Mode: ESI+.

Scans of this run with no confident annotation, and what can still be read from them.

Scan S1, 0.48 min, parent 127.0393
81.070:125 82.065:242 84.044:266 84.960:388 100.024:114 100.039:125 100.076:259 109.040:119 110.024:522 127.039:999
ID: Ion formula probably C6H7O3+. This scan alone may not settle the call.

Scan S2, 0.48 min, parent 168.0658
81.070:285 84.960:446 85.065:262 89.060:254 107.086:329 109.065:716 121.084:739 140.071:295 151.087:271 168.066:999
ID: Mass differences fit CO to 140.071. Ion C8H10NO3+, likely [M+H]+ of C8H9NO3; structure open.

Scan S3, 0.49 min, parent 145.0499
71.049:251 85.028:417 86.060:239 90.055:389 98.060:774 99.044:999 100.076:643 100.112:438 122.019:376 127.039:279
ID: Mass differences fit H2O to 127.039, CH2O2 to 99.044, C2H4O2 to 85.028, C2H2O3 to 71.049. Fragments with one fitting formula: 127.039 C6H7O3+, 99.044 C5H7O2+, 85.028 C4H5O2+.

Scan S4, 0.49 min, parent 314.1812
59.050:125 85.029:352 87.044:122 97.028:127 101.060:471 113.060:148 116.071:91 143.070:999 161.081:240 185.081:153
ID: Ion C12H28NO8+, likely [M+NH4]+ of C12H24O8; structure open. Confidence 0.81.

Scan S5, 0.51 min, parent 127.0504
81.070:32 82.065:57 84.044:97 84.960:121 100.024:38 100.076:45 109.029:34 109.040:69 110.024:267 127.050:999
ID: Mass differences fit NH3 to 110.024, H2O to 109.040, HNCO to 84.044. Likely Thymine, Cc1cnc(O)nc1O (C5H6N2O2, [M+H]+). Likely class: Diazines. Confidence 0.85.
Chance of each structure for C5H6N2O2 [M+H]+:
Thymine, Cc1cnc(O)nc1O 0.85
not listed 0.15

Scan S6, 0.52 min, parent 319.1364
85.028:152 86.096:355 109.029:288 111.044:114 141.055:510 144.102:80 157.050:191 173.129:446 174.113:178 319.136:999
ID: Fragments with one fitting formula: 173.129 C8H17N2O2+, 141.055 C7H9O3+, 86.096 C5H12N+. Possible markers: 86.096 (leucine or isoleucine immonium).

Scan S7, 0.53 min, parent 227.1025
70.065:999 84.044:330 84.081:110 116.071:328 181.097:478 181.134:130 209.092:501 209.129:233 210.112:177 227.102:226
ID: Mass differences fit H2O to 209.092, CH2O2 to 181.097. Likely Cyclo(Pro-Glu), O=C(O)CCC1NC(=O)C2CCCN2C1=O or a close isomer (C10H14N2O4, [M+H]+). Likely class: Carboxylic acids and derivatives. Confidence 0.72.
Chance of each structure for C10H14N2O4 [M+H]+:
Cyclo(Pro-Glu), O=C(O)CCC1NC(=O)C2CCCN2C1=O 0.72
not listed 0.28

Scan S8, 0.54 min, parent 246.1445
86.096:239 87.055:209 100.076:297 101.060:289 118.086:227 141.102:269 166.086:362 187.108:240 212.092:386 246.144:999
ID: Ion C10H20N3O4+, likely [M+H]+ of C10H19N3O4; structure open. Likely class: Carboxylic acids and derivatives. Confidence 0.99.
Chance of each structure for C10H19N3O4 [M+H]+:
Asparaginyl-Isoleucine, CCC(C)C(NC(=O)C(N)CC(N)=O)C(=O)O 0.06
Asn-Leu, CC(C)CC(NC(=O)C(N)CC(N)=O)C(=O)O 0.05
not listed 0.89

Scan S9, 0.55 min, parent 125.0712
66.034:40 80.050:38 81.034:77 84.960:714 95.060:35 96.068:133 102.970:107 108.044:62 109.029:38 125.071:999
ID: Ion formula probably C6H9N2O+. This scan alone may not settle the call.

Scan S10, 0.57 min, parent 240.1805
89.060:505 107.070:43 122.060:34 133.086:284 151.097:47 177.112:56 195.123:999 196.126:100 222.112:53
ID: Mass differences fit C2H7N to 195.123. Likely 3,6,9,12-Tetraoxatetradecan-1-ol, CCOCCOCCOCCOCCO (C10H22O5, [M+NH4]+). Likely class: Organooxygen compounds. Confidence 0.72.
Chance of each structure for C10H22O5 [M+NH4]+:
3,6,9,12-Tetraoxatetradecan-1-ol, CCOCCOCCOCCOCCO 0.72
not listed 0.28

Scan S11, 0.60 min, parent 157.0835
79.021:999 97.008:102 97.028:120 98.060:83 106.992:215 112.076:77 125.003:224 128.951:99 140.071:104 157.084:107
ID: Ion formula probably C6H14NaO3+. This scan alone may not settle the call. Some main peaks are unassigned, so the spectrum may be mixed.

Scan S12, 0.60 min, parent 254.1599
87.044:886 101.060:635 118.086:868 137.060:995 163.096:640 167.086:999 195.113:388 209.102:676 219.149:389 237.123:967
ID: Mass differences fit C2H7N to 209.102, C3H9NO2 to 163.096. Ion formula probably C10H24NO6+. This scan alone may not settle the call.

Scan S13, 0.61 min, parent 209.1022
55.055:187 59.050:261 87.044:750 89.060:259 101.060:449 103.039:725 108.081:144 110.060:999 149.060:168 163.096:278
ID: Mass differences fit CH2O2 to 163.096. Ion formula C8H17O6+; adduct and structure open. Confidence 0.97.

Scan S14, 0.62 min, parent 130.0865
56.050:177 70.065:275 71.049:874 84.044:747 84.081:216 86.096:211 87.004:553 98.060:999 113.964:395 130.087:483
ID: Mass differences fit CH4O to 98.060, CH2O2 to 84.081, C2H6O to 84.044, C2H4O2 to 70.065. Ion C6H12NO2+, likely [M+H]+ of C6H11NO2; structure open. Confidence 0.73.

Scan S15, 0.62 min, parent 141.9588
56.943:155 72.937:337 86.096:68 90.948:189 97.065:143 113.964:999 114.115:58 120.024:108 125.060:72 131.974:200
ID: Likely inorganic or metal-containing ion. Confidence 0.80.

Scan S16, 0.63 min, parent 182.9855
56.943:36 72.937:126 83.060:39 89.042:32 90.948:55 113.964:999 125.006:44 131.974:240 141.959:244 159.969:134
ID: Likely inorganic or metal-containing ion. Confidence 0.80.

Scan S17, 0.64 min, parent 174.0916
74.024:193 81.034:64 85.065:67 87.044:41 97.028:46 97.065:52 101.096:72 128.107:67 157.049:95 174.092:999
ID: Ion formula probably C11H12NO+. This scan alone may not settle the call.

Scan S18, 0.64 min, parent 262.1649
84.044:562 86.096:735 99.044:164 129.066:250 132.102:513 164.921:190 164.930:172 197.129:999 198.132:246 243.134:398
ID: Ion formula probably C12H24NO5+. This scan alone may not settle the call. Confidence 0.71.

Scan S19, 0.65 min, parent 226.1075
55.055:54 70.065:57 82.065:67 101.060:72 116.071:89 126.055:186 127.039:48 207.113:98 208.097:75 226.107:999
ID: Mass differences fit H2O to 208.097. Ion C11H16NO4+, likely [M+H]+ of C11H15NO4; structure open. Confidence 0.74.

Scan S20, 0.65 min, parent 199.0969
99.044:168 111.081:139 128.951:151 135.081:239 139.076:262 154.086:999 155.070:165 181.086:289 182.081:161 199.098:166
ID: Mass differences fit H2O to 181.086, C2H4O2 to 139.076, CH2O2 + H2O to 135.081. Ion formula C10H15O4+; adduct and structure open. Confidence 0.93.

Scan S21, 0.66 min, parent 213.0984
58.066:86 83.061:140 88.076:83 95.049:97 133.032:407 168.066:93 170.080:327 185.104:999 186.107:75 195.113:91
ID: Mass differences fit CO to 185.104. Ion C8H13N4O3+, likely [M+H]+ of C8H12N4O3; structure open. Confidence 0.84.
Chance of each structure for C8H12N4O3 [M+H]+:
CN(C=O)c1c(N)n(C)c(=O)n(C)c1=O 0.48
not listed 0.52

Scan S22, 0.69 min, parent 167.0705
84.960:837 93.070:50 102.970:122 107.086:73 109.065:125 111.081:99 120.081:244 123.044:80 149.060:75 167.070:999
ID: Fragments with one fitting formula: 123.044 C7H7O2+, 111.081 C7H11O+, 109.065 C7H9O+.

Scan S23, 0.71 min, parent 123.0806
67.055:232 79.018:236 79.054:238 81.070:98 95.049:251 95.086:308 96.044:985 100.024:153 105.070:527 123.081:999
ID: Mass differences fit H2O to 105.070, CO to 95.086, C2H4 to 95.049. Ion C8H11O+, likely [M+H]+ of C8H10O; structure open. Confidence 0.83.
Chance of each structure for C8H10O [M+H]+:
1-Phenylethanol, CC(O)c1ccccc1 0.12
2-Phenylethanol, OCCc1ccccc1 0.05
2-Methylbenzyl alcohol, Cc1ccccc1CO 0.05
not listed 0.78

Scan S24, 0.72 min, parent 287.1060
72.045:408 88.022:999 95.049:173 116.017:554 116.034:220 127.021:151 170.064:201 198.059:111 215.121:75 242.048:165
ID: Mass differences fit C2H7N to 242.048. Ion C12H19N2O4S+, likely [M+H]+ of C12H18N2O4S; structure open. Confidence 0.83.
Chance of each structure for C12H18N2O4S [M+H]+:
CN(C)Cc1ccc(CSCCNC(=O)C(=O)O)o1 (in silico) 0.22
not listed 0.78

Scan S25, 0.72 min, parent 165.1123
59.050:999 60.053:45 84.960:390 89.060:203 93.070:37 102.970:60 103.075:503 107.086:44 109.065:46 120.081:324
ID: Fragments with one fitting formula: 120.081 C8H10N+, 103.075 C5H11O2+, 59.050 C3H7O+. Possible markers: 120.081 (phenylalanine immonium).

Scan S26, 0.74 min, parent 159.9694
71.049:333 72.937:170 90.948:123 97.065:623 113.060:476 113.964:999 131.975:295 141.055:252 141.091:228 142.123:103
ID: Likely inorganic or metal-containing ion. Confidence 0.80.

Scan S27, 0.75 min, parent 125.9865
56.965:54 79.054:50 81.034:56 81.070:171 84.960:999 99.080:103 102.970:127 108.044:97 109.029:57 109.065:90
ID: Reads as calcium adduct ion (CaC3H4NO2+). Confidence 0.65.

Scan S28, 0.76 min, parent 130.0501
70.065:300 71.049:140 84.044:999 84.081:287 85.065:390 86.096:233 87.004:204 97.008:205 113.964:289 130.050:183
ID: Mass differences fit CH2O2 to 84.044. Ion formula probably C5H8NO3+. Possibly formed in the source.

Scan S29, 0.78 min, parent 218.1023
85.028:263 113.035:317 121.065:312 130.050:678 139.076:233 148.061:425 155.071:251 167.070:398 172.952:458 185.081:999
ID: Ion formula C9H16NO5+; adduct and structure open. Likely class: Carboxylic acids and derivatives. Confidence 1.00.

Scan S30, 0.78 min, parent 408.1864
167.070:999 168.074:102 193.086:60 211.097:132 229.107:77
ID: Tentatively COc1cc(CC(O)CO)cc(OC)c1OC1OC(CO)C(O)C(O)C1O or a related isomer (C17H26O10, [M+NH4]+). Confidence 0.53.
Chance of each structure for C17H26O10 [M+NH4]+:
COc1cc(CC(O)CO)cc(OC)c1OC1OC(CO)C(O)C(O)C1O 0.53
Todatriol glucoside, COc1cc(CC(O)COC2OC(CO)C(O)C(O)C2O)cc(O)c1OC 0.10
COc1cc(CC(O)COC2OC(CO)C(O)C(O)C2O)cc(OC)c1O 0.06
not listed 0.31
